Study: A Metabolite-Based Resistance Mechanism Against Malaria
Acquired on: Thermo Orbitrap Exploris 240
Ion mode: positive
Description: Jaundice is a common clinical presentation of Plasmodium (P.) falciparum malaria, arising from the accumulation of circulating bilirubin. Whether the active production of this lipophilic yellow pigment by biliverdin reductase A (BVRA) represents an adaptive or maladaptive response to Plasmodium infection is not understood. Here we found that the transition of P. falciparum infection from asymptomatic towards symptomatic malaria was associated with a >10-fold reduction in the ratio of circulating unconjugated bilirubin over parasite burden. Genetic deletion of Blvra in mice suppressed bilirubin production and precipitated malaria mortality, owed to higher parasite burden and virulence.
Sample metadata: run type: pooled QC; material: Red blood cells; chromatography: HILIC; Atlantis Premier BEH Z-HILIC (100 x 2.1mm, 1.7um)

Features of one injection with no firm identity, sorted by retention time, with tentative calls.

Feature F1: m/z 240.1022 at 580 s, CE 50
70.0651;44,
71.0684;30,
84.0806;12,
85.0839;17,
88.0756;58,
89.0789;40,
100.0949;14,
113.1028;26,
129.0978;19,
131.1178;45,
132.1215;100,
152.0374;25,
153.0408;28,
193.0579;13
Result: Low-mass fragments fit 131.1178 C6H15N2O+, 88.0756 C4H10NO+, 84.0806 C5H10N+, 70.0651 C4H8N+. No confident formula. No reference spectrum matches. The spectrum may be mixed.

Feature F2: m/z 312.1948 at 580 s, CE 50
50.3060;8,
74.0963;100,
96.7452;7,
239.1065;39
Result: Best ion formula, uncertain: C20H26NO2+. A better scan would help confirm this.
Chance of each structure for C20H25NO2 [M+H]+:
12% 4-(diethylamino)-2,2-diphenylbutanoic acid, CCN(CC)CCC(C(=O)O)(c1ccccc1)c1ccccc1
88% other

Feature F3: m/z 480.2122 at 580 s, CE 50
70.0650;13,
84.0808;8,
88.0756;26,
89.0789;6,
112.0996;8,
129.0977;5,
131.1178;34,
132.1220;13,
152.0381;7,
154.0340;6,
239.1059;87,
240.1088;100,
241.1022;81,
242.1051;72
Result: Low-mass fragments fit 131.1178 C6H15N2O+, 88.0756 C4H10NO+, 84.0808 C5H10N+, 70.0650 C4H8N+. No confident formula. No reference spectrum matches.

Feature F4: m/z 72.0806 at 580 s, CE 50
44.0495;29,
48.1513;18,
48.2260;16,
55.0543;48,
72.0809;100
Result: Precursor loses NH3 to 55.0543, C2H4 to 44.0495. Ion C4H10N+, likely [M+H]+ of C4H9N; structure open.
Chance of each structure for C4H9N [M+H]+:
18% Pyrrolidine, C1CCNC1
3% butan-1-imine, CCCC=N
79% other

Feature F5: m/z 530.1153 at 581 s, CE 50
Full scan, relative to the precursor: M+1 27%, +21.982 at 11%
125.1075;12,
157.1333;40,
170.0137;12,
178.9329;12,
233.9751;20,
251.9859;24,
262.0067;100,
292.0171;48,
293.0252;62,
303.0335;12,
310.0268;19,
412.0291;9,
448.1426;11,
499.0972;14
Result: Low-mass fragments fit 157.1333 C8H17N2O+, 125.1075 C7H13N2+. No confident formula. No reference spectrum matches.

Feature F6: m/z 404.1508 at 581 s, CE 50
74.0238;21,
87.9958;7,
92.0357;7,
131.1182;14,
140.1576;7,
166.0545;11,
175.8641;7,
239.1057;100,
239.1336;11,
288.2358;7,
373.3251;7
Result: Low-mass fragments fit 131.1182 C6H15N2O+, 74.0238 C2H4NO2+. No confident formula. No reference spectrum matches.

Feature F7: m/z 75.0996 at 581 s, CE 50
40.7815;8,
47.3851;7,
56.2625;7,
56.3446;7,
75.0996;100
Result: Composition C4H12N+; not identified further. What was isolated is the M+1 isotope of that ion.

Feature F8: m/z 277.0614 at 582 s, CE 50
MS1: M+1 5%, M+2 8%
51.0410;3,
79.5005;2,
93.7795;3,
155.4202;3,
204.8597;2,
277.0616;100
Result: Composition C8H18KN2O4S+; not identified further. This ion alone may not settle the call.

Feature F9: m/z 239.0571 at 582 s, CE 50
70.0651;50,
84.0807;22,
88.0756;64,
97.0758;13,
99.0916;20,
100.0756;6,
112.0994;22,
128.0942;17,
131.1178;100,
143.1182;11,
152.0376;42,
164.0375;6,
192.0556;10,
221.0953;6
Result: Low-mass fragments fit 100.0756 C5H10NO+, 97.0758 C5H9N2+, 84.0807 C5H10N+, 70.0651 C4H8N+. No confident formula. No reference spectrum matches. The spectrum may be mixed.

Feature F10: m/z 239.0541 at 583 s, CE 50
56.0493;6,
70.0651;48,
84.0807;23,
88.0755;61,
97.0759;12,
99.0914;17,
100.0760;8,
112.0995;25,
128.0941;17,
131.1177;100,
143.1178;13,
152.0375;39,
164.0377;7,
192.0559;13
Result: Low-mass fragments fit 88.0755 C4H10NO+, 56.0493 C3H6N+. No confident formula. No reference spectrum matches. The spectrum may be mixed.

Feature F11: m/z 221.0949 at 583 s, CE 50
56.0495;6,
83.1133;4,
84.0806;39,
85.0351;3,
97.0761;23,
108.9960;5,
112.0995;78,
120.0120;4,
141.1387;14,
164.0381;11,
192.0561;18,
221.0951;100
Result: Precursor loses SO3 to 141.1387. Tentatively 4-(2-Hydroxyethyl)-1-piperazineethanesulfonic acid, O=S(=O)(O)CCN1CCN(CCO)CC1 (C8H18N2O4S, [M+H-H2O]+).
Chance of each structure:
66% 4-(2-Hydroxyethyl)-1-piperazineethanesulfonic acid, O=S(=O)(O)CCN1CCN(CCO)CC1 as [M+H-H2O]+
3% C=CN1CCN(CCS(=O)(=O)O)CC1 as [M+H]+ (in silico)
31% other

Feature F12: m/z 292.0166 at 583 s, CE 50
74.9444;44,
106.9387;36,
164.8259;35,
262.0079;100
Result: Likely inorganic or metal-containing ion.

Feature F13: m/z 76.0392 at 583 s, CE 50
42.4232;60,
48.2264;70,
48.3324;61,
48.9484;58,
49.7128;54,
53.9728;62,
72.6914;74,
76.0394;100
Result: Best ion formula, uncertain: C2H6NO2+. A better scan would help confirm this. Some main peaks are unassigned, so the spectrum may be mixed.

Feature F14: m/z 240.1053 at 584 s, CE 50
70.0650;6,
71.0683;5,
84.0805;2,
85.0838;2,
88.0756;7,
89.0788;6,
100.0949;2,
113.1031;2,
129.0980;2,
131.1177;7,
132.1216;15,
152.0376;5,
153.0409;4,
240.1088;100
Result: Low-mass fragments fit 88.0756 C4H10NO+, 84.0805 C5H10N+, 70.0650 C4H8N+. No confident formula. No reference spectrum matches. The spectrum may be mixed.

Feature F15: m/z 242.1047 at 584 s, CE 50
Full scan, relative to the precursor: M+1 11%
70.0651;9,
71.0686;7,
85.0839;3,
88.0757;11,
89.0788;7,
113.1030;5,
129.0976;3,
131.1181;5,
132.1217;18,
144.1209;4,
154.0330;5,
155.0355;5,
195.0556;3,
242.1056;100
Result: Low-mass fragments fit 88.0757 C4H10NO+, 70.0651 C4H8N+. No confident formula. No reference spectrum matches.

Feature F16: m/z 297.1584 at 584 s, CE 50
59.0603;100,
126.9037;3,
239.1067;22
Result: Best ion formula, uncertain: C18H21N2O2+. A better scan would help confirm this.

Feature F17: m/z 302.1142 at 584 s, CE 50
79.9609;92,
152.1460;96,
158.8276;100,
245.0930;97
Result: Best ion formula, uncertain: C10H21N3NaO4S+. This ion alone may not settle the call. Some main peaks are unassigned, so the spectrum may be mixed.

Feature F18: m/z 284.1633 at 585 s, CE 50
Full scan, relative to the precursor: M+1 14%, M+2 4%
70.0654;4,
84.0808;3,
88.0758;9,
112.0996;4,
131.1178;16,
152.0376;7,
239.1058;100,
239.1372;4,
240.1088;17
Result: Precursor loses C2H7N to 239.1058. Low-mass fragments fit 131.1178 C6H15N2O+, 88.0758 C4H10NO+. Formula candidates: C10H26N3O4S+ (score 0.78, explains 78%). If right, neutral C10H25N3O4S, [M+H]+. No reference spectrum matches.

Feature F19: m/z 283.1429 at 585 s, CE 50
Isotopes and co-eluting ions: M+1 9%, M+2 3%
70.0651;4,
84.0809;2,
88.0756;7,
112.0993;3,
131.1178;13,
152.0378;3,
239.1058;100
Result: Low-mass fragments fit 131.1178 C6H15N2O+, 88.0756 C4H10NO+. No confident formula. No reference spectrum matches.

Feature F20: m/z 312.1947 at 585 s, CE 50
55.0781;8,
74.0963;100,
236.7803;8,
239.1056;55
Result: Best ion formula, uncertain: C20H26NO2+. A better scan would help confirm this.
Chance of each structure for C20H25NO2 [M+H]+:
12% 4-(diethylamino)-2,2-diphenylbutanoic acid, CCN(CC)CCC(C(=O)O)(c1ccccc1)c1ccccc1
88% other

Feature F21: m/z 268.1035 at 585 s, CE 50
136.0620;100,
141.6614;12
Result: Precursor loses C5H8O4 to 136.0620. Ion C10H14N5O4+, likely [M+H]+ of C10H13N5O4; structure open. A better scan would help confirm this.
Chance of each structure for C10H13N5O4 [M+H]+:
12% 2-(hydroxymethyl)-5-(2-imino-1H-purin-9-yl)oxolane-3,4-diol, N=c1nc2c(c[nH]1)ncn2C1OC(CO)C(O)C1O
5% Adenosine, Nc1ncnc2c1ncn2C1OC(CO)C(O)C1O
3% 2-(6-aminopurin-9-yl)oxane-3,4,5-triol, Nc1ncnc2c1ncn2C1OCC(O)C(O)C1O
80% other

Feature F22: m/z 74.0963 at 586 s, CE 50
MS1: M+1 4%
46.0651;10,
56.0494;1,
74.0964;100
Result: Precursor loses C2H4 to 46.0651. Composition C4H12N+; not identified further. May be an in-source fragment.

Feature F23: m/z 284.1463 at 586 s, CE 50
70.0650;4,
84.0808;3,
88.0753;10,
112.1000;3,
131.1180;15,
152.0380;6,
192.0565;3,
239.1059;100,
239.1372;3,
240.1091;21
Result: Low-mass fragments fit 131.1180 C6H15N2O+, 88.0753 C4H10NO+. No confident formula. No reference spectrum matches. The spectrum may be mixed.

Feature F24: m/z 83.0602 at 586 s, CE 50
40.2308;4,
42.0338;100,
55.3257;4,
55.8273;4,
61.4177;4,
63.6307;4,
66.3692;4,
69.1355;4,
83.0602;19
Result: Composition C4H7N2+; not identified further. A better scan would help confirm this. The spectrum may be mixed.

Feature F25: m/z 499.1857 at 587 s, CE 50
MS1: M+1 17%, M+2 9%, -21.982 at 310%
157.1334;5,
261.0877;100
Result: Best ion formula, uncertain: C16H36N4NaO8S2+.

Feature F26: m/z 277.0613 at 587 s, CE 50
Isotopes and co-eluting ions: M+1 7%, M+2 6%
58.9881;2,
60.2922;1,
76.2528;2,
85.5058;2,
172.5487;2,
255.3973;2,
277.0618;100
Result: Composition C8H18KN2O4S+; not identified further. This ion alone may not settle the call.

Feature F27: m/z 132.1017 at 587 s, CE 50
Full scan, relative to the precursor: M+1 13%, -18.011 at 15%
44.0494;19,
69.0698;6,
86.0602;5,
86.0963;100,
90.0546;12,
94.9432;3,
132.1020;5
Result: Precursor loses C3H6 to 90.0546, CH2O2 to 86.0963. Likely Leucine, CC(C)CC(N)C(=O)O or a close isomer (C6H13NO2, [M+H]+). Likely class: Carboxylic acids and derivatives.
Chance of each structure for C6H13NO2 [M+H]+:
82% Leucine, CC(C)CC(N)C(=O)O
18% other

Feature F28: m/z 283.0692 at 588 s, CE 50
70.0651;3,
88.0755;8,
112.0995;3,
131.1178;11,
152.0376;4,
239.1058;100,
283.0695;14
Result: Low-mass fragments fit 131.1178 C6H15N2O+, 88.0755 C4H10NO+. No confident formula. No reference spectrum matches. The spectrum may be mixed.

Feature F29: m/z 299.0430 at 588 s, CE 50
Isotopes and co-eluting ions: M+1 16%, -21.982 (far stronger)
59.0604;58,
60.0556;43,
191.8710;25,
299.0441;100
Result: Best ion formula, uncertain: C8H17KN2NaO4S+. This ion alone may not settle the call.
